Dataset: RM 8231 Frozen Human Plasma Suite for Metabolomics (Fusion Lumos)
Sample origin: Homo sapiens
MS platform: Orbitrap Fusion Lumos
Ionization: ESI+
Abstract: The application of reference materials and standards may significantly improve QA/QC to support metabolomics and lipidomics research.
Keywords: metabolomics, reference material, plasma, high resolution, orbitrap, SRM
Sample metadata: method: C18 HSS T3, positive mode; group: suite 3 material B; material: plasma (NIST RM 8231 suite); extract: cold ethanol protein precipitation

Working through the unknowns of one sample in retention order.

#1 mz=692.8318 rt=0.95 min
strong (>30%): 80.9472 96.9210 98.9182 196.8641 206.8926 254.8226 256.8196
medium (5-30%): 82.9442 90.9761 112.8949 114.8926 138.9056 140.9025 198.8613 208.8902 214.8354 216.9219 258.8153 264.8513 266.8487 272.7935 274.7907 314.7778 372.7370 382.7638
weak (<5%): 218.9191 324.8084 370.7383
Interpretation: Reads as inorganic or metal-containing ion. Estimated probability 0.80.

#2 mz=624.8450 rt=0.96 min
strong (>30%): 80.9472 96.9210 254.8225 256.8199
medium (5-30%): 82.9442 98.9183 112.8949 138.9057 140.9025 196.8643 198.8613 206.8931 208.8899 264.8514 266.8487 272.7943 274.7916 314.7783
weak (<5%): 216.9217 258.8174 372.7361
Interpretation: Reads as inorganic or metal-containing ion. Estimated probability 0.80.

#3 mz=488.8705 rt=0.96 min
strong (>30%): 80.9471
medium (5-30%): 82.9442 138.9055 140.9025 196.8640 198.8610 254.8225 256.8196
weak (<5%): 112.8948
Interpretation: Reads as inorganic or metal-containing ion. Estimated probability 0.80.

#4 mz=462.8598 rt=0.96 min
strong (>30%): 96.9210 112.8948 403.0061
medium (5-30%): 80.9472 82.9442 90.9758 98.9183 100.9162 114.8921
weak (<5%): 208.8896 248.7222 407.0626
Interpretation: Reads as inorganic or metal-containing ion. Estimated probability 0.80.

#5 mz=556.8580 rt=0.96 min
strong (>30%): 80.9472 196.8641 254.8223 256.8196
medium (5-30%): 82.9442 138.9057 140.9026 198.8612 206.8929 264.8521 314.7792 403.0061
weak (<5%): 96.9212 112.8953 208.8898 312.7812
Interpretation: Reads as inorganic or metal-containing ion. Estimated probability 0.80.

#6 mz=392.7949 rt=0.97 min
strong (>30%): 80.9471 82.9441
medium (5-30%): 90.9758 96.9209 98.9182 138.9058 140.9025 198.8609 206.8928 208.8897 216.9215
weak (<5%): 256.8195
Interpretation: Reads as inorganic or metal-containing ion. Estimated probability 0.80.

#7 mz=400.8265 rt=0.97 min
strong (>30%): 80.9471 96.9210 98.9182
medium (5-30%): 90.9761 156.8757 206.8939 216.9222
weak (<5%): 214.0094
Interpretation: Reads as inorganic or metal-containing ion. Estimated probability 0.80.

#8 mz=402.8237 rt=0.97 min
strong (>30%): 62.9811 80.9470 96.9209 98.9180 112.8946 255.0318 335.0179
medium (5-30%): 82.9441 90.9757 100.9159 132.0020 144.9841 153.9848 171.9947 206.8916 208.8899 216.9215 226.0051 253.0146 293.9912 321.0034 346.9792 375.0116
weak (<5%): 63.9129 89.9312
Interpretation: Reads as inorganic or metal-containing ion. Estimated probability 0.80.
